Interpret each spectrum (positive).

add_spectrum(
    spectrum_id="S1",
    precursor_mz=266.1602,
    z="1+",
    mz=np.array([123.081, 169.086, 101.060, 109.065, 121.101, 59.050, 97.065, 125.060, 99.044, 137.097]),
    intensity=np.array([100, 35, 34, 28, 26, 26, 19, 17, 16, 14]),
    ann=["", "C9H13O3+ loss of C2H11NO3", "C5H9O2+", "C7H9O+", "", "C3H7O+", "C6H9O+", "C7H9O2+", "C5H7O2+", "C9H13O+"]
)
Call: Tentative composition C11H24NO6+. This ion alone may not settle the call. RT 2.8 min.

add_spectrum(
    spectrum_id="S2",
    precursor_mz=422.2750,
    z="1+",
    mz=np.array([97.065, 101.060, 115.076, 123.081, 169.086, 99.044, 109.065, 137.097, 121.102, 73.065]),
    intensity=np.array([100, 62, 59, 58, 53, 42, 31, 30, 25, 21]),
    ann=["C6H9O+", "C5H9O2+", "C6H11O2+", "", "C9H13O3+", "C5H7O2+", "C7H9O+", "C9H13O+", "", "C4H9O+"]
)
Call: Likely formula C20H36O8 ([M+NH4]+, ion C20H40NO8+). RT 2.8 min.

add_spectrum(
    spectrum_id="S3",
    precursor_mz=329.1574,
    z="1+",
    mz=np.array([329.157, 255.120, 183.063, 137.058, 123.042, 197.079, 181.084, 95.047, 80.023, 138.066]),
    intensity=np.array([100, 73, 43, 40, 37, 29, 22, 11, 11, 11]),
    ann=["C14H26NaO7+ (precursor)", "C11H20NaO5+ loss of C3H6O2", "C7H12NaO4+", "C6H10NaO2+", "C5H8NaO2+", "C8H14NaO4+", "C8H14NaO3+", "C4H8NaO+", "", ""]
)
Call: Likely formula C14H26O7 ([M+Na]+, ion C14H26NaO7+). RT 2.8 min.

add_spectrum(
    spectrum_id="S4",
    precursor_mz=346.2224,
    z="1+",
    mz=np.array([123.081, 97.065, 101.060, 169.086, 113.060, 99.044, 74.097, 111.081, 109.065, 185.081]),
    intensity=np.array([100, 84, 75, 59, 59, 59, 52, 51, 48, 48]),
    ann=["", "C6H9O+", "C5H9O2+", "C9H13O3+", "C6H9O2+", "C5H7O2+", "C4H12N+", "C7H11O+", "C7H9O+", "C9H13O4+"]
)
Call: Tentative composition C17H32NO6+. This scan alone may not settle the call. RT 2.9 min.

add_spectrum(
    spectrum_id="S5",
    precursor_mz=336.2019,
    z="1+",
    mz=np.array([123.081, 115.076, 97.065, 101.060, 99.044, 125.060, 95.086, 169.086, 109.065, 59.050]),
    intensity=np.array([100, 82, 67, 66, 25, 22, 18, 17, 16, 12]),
    ann=["", "C6H11O2+", "C6H9O+", "C5H9O2+", "C5H7O2+", "C7H9O2+", "C7H11+", "C9H13O3+", "C7H9O+", "C3H7O+"]
)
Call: Likely formula C15H26O7 ([M+NH4]+, ion C15H30NO7+). RT 2.9 min.

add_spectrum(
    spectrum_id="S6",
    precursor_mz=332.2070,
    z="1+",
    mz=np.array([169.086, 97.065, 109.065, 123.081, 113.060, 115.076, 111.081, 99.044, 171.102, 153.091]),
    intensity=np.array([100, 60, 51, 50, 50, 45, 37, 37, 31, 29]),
    ann=["C9H13O3+", "C6H9O+", "C7H9O+", "", "C6H9O2+", "C6H11O2+", "C7H11O+", "C5H7O2+", "C9H15O3+", "C9H13O2+"]
)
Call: Likely formula C16H26O6 ([M+NH4]+, ion C16H30NO6+). RT 2.9 min.

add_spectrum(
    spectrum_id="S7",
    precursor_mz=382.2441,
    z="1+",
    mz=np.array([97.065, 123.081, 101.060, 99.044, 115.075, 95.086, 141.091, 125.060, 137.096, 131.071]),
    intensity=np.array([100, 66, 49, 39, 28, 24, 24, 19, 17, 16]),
    ann=["C6H9O+", "", "C5H9O2+", "C5H7O2+", "C6H11O2+", "C7H11+", "C8H13O2+", "C7H9O2+", "C9H13O+", "C6H11O3+"]
)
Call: Likely formula C17H32O8 ([M+NH4]+, ion C17H36NO8+). RT 2.9 min.

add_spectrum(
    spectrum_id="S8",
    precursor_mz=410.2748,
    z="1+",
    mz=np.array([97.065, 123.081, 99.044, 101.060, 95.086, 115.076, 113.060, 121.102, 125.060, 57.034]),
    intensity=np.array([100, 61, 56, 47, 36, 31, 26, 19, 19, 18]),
    ann=["C6H9O+", "", "C5H7O2+", "C5H9O2+", "C7H11+", "C6H11O2+", "C6H9O2+", "", "C7H9O2+", "C3H5O+"]
)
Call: Likely formula C19H36O8 ([M+NH4]+, ion C19H40NO8+). RT 2.9 min.

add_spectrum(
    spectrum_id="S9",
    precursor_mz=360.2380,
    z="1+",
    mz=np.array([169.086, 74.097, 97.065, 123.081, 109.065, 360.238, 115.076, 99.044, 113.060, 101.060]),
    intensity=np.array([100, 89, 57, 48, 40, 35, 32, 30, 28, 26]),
    ann=["C9H13O3+", "", "C6H9O+", "", "C7H9O+", "C18H34NO6+ (precursor)", "C6H11O2+", "C5H7O2+", "C6H9O2+", "C5H9O2+"]
)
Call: Composition C18H34NO6+; not identified further. This scan alone may not settle the call. RT 2.9 min.

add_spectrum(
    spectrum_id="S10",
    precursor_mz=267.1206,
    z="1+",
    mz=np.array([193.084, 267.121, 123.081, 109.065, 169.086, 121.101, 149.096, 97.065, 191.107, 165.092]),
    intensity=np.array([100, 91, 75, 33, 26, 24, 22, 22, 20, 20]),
    ann=["C9H14NaO3+ loss of C3H6O2", "C12H20NaO5+ (precursor)", "", "C7H9O+", "C9H13O3+ loss of C3H7NaO2", "", "C10H13O+", "C6H9O+", "C12H15O2+ loss of H5NaO3", "C10H13O2+"]
)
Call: Likely formula C12H20O5 ([M+Na]+, ion C12H20NaO5+). RT 3.0 min.

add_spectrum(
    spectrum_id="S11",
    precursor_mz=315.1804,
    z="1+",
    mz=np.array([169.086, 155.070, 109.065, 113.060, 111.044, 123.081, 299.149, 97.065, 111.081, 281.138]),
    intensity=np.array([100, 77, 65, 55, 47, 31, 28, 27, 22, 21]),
    ann=["C9H13O3+", "C8H11O3+", "C7H9O+", "C6H9O2+", "C6H7O2+", "", "C15H23O6+ loss of CH4", "C6H9O+", "C7H11O+", "C15H21O5+ loss of CH6O"]
)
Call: Tentative composition C16H27O6+. RT 3.0 min.

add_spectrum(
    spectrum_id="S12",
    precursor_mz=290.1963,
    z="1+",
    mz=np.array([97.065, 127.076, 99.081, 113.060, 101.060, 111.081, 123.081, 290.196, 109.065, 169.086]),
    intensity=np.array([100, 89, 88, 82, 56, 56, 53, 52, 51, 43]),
    ann=["C6H9O+", "C7H11O2+", "C6H11O+", "C6H9O2+", "C5H9O2+", "C7H11O+", "", "C14H28NO5+ (precursor)", "C7H9O+", ""]
)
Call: Likely formula C14H24O5 ([M+NH4]+, ion C14H28NO5+). This scan alone may not settle the call. RT 3.0 min.

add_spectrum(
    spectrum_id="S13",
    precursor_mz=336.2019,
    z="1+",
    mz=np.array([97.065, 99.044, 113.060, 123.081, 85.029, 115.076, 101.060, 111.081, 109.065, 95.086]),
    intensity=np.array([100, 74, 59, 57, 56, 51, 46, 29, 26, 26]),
    ann=["C6H9O+", "C5H7O2+", "C6H9O2+", "", "C4H5O2+", "C6H11O2+", "C5H9O2+", "C7H11O+", "C7H9O+", "C7H11+"]
)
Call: Likely formula C15H26O7 ([M+NH4]+, ion C15H30NO7+). RT 3.1 min.

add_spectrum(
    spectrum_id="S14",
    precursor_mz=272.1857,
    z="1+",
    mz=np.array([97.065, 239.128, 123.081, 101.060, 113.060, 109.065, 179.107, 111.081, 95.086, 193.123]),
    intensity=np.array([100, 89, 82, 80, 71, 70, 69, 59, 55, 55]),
    ann=["C6H9O+", "", "", "C5H9O2+", "C6H9O2+", "C7H9O+", "C11H15O2+ loss of C3H11NO2", "C7H11O+", "C7H11+", "C12H17O2+ loss of C2H9NO2"]
)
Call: Tentative composition C14H26NO4+. This ion alone may not settle the call. RT 3.1 min.

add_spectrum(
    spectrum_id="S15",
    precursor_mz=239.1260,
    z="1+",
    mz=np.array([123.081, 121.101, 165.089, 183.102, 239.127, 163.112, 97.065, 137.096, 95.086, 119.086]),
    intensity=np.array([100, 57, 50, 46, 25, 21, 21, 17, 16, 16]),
    ann=["", "", "C8H14NaO2+ loss of C3H6O2", "C10H15O3+ loss of CH5NaO", "C11H20NaO4+ (precursor)", "C11H15O+ loss of H5NaO3", "C6H9O+", "C9H13O+", "C7H11+", "C9H11+"]
)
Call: Likely formula C11H20O4 ([M+Na]+, ion C11H20NaO4+). This scan alone may not settle the call. RT 3.1 min.

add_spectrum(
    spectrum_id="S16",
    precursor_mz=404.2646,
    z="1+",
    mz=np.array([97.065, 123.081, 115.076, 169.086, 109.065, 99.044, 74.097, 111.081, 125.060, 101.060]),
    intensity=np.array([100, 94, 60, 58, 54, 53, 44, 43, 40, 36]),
    ann=["C6H9O+", "", "C6H11O2+", "C9H13O3+", "C7H9O+", "C5H7O2+", "", "C7H11O+", "C7H9O2+", "C5H9O2+"]
)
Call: Tentative composition C20H38NO7+. RT 3.2 min.

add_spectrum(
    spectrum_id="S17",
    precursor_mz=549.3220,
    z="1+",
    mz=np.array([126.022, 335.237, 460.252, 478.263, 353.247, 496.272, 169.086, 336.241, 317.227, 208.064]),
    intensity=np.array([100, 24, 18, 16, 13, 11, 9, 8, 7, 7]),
    ann=["C2H8NO3S+", "", "C26H38NO4S+ loss of H11NO4", "C26H40NO5S+ loss of H9NO3", "", "C26H42NO6S+ loss of 2 H2O + NH3", "C9H13O3+", "", "C16H33N2O2S+", "C7H14NO4S+"]
)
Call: Tentative composition C26H49N2O8S+. This scan alone may not settle the call. RT 3.2 min.
Structure candidates for C26H45NO8S [M+NH4]+, most likely first: CC(CCC(=O)NCCS(=O)(=O)O)C1CCC2(O)C3C(O)CC4CC(O)CC(O)C4(C)C3CCC12C (9%) | CC(CCC(=O)NCCS(=O)(=O)O)C1CCC2C3C(O)CC4C(O)C(O)CCC4(C)C3CC(O)C12C (5%) | CCC12CCC(O)CC1C(O)C(O)C1C3CCC(C(C)CCC(=O)NCCS(=O)(=O)O)C3C(O)CC12 (4%) | CC(CC(O)C(=O)NCCS(=O)(=O)O)C1CC(O)C2C3C(O)CC4CC(O)CCC4(C)C3CCC12C (4%) | other (78%)

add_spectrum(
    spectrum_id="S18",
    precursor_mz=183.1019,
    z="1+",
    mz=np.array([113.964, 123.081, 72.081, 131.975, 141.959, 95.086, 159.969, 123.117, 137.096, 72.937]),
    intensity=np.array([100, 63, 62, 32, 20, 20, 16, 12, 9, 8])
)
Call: Likely formula C10H14O3 ([M+H]+, ion C10H15O3+). Much of the strong signal is not assigned to this ion. RT 3.2 min.

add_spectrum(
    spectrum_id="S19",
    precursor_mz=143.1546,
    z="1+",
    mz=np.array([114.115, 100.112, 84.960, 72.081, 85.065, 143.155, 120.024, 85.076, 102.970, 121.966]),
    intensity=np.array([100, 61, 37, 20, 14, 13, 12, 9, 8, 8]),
    ann=["", "C6H14N+ loss of C2H5N", "", "C4H10N+ loss of C4H9N", "", "C8H19N2+ (precursor)", "", "C4H9N2+ loss of C4H10", "", ""]
)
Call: Likely formula C8H18N2 ([M+H]+, ion C8H19N2+). RT 3.3 min.

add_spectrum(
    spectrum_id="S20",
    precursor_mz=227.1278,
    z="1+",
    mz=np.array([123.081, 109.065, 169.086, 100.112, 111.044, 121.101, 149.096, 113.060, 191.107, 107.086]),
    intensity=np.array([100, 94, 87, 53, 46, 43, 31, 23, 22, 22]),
    ann=["", "C7H9O+", "C9H13O3+ loss of C3H6O", "", "C6H7O2+", "", "C10H13O+ loss of C2H6O3", "C6H9O2+", "C12H15O2+ loss of 2 H2O", "C8H11+"]
)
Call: Likely formula C12H18O4 ([M+H]+, ion C12H19O4+). RT 3.3 min.

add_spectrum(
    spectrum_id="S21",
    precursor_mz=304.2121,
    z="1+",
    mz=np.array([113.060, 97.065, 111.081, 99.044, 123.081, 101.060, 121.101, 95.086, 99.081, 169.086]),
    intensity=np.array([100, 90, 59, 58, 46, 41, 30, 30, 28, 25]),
    ann=["C6H9O2+", "C6H9O+", "C7H11O+", "C5H7O2+", "", "C5H9O2+", "", "C7H11+", "C6H11O+", ""]
)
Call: Likely formula C15H26O5 ([M+NH4]+, ion C15H30NO5+). RT 3.3 min.

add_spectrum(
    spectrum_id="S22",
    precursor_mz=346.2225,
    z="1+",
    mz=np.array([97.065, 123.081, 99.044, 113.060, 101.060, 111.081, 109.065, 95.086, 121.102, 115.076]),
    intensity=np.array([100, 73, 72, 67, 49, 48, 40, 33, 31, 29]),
    ann=["C6H9O+", "", "C5H7O2+", "C6H9O2+", "C5H9O2+", "C7H11O+", "C7H9O+", "C7H11+", "", "C6H11O2+"]
)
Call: Likely formula C17H28O6 ([M+NH4]+, ion C17H32NO6+). RT 3.3 min.

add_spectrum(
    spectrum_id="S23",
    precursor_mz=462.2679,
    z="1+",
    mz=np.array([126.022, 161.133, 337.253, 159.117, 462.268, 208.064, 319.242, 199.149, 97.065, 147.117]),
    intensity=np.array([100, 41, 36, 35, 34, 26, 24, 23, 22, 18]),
    ann=["C2H8NO3S+", "C12H17+", "C24H33O+", "C12H15+", "C26H40NO4S+ (precursor)", "C7H14NO4S+", "C24H31+", "C15H19+", "C6H9O+", "C11H15+"]
)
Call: Tentative composition C26H40NO4S+. RT 3.3 min.

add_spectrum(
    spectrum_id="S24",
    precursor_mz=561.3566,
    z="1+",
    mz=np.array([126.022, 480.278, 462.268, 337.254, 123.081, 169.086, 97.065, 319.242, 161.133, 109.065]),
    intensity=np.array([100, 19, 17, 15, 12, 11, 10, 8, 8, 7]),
    ann=["C2H8NO3S+", "C26H42NO5S+ loss of C2H11NO2", "C26H40NO4S+ loss of C2H13NO3", "C16H37N2O3S+", "", "C9H13O3+", "C6H9O+", "C16H35N2O2S+", "C12H17+", "C7H9O+"]
)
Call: Likely formula C28H49NO7S ([M+NH4]+, ion C28H53N2O7S+). Likely class: Steroids and steroid derivatives. RT 3.4 min.

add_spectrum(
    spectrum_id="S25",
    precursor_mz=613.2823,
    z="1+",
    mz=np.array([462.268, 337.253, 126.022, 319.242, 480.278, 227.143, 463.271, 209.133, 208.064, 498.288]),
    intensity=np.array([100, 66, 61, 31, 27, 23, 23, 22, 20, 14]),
    ann=["", "", "C2H8NO3S+", "", "", "C16H19O+", "", "", "C7H14NO4S+", ""]
)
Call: [M+NH4]+ of C26H45NO10S2; a weak lead is 3-Sulfocholyltaurine, CC(CCC(=O)NCCS(=O)(=O)O)C1CCC2C3C(O)CC4CC(OS(=O)(=O)O)CCC4(C)C3CC(O)C12C or something close to it. Likely class: Steroids and steroid derivatives. RT 3.5 min.
Structure candidates for C26H45NO10S2 [M+NH4]+, most likely first: 3-Sulfocholyltaurine, CC(CCC(=O)NCCS(=O)(=O)O)C1CCC2C3C(O)CC4CC(OS(=O)(=O)O)CCC4(C)C3CC(O)C12C (26%) | CC(CCC(=O)NCCS(=O)(=O)O)C1CCC2C3C(OS(=O)(=O)O)CC4CC(O)CCC4(C)C3CC(O)C12C (16%) | other (58%)

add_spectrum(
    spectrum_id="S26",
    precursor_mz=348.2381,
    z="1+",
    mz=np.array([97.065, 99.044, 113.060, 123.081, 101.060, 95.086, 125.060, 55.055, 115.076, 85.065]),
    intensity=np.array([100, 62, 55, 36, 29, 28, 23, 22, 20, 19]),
    ann=["C6H9O+", "C5H7O2+", "C6H9O2+", "", "C5H9O2+", "C7H11+", "C7H9O2+", "C4H7+", "C6H11O2+", "C5H9O+"]
)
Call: Tentative composition C17H34NO6+. This ion alone may not settle the call. RT 3.5 min.

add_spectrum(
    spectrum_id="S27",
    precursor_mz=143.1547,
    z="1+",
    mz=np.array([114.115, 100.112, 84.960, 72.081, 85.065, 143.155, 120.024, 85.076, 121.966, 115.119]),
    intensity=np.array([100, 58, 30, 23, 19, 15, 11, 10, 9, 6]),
    ann=["", "C6H14N+ loss of C2H5N", "", "C4H10N+ loss of C4H9N", "", "C8H19N2+ (precursor)", "", "C4H9N2+ loss of C4H10", "", ""]
)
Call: Likely formula C8H18N2 ([M+H]+, ion C8H19N2+). RT 3.5 min.

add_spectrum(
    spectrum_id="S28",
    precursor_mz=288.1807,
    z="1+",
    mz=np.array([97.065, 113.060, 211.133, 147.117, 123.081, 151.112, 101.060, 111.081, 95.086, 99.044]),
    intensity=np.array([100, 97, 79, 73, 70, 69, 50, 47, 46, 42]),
    ann=["C6H9O+", "C6H9O2+", "C12H19O3+ loss of C2H7NO2", "C11H15+", "", "C10H15O+", "C5H9O2+", "C7H11O+", "C7H11+", "C5H7O2+"]
)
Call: Likely formula C14H22O5 ([M+NH4]+, ion C14H26NO5+). This scan alone may not settle the call. RT 3.6 min.

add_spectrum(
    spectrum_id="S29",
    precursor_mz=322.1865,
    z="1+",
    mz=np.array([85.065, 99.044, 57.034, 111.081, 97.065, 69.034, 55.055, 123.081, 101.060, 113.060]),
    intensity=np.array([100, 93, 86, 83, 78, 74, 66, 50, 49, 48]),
    ann=["C5H9O+", "C5H7O2+", "C3H5O+", "C7H11O+", "C6H9O+", "C4H5O+", "C4H7+", "", "C5H9O2+", "C6H9O2+"]
)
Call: Likely formula C14H24O7 ([M+NH4]+, ion C14H28NO7+). RT 3.6 min.

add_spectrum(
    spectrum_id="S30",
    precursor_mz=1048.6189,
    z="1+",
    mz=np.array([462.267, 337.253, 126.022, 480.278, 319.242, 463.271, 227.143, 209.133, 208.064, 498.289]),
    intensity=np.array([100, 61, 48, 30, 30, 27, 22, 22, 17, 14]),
    ann=["", "", "C2H8NO3S+", "", "", "", "C16H19O+", "", "C7H14NO4S+", ""]
)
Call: [2M+NH4]+ of C26H45NO7S; probably Taurocholic acid, CC(CCC(=O)NCCS(=O)(=O)O)C1CCC2C3C(O)CC4CC(O)CCC4(C)C3CC(O)C12C or a near isomer. Likely class: Steroids and steroid derivatives. This ion alone may not settle the call. RT 3.6 min.

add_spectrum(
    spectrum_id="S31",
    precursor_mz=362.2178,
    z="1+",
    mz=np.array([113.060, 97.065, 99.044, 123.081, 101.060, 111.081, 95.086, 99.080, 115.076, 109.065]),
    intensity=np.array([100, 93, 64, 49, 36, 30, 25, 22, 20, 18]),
    ann=["C6H9O2+", "C6H9O+", "C5H7O2+", "", "C5H9O2+", "C7H11O+", "C7H11+", "C6H11O+", "C6H11O2+", "C7H9O+"]
)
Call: Likely formula C17H28O7 ([M+NH4]+, ion C17H32NO7+). RT 3.6 min.

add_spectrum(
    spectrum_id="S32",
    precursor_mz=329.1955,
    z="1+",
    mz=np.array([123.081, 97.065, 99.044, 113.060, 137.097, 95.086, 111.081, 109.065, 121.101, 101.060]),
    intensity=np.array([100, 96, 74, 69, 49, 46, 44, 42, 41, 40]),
    ann=["", "C6H9O+", "C5H7O2+", "C6H9O2+", "C9H13O+", "C7H11+", "C7H11O+", "C7H9O+", "", "C5H9O2+"]
)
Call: Tentative composition C17H29O6+. This ion alone may not settle the call. RT 3.7 min.

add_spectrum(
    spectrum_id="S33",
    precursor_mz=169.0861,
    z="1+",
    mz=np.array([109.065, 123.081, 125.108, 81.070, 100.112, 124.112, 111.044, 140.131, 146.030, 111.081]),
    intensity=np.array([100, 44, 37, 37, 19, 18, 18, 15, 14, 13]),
    ann=["C7H9O+ loss of C2H4O2", "", "", "C6H9+ loss of C3H4O3", "", "", "C6H7O2+ loss of C3H6O", "", "", "C7H11O+ loss of C2H2O2"]
)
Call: Likely formula C9H12O3 ([M+H]+, ion C9H13O3+). RT 3.7 min.
Structure candidates for C9H12O3 [M+H]+, most likely first: 3-methyl-2-(3-oxobutyl)-2H-furan-5-one, CC(=O)CCC1OC(=O)C=C1C (8%) | 3,5-dimethyl-5-(2-oxopropyl)furan-2-one, CC(=O)CC1(C)C=C(C)C(=O)O1 (5%) | CC(=O)CCC1=C(C)COC1=O (in silico) (4%) | other (83%)

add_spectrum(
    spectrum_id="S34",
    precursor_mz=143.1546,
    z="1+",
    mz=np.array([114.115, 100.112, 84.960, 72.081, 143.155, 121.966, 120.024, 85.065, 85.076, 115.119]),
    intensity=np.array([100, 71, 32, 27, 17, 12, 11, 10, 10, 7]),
    ann=["", "C6H14N+ loss of C2H5N", "", "C4H10N+ loss of C4H9N", "C8H19N2+ (precursor)", "", "", "", "C4H9N2+ loss of C4H10", ""]
)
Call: Likely formula C8H18N2 ([M+H]+, ion C8H19N2+). RT 3.7 min.

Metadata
Source: Mus musculus
Mass spectrometer: Q Exactive
Study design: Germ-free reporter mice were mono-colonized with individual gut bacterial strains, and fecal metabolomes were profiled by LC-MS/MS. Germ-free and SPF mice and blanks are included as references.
Sample metadata: material: feces
Title: Mono-Colonized GF Reporter Mice
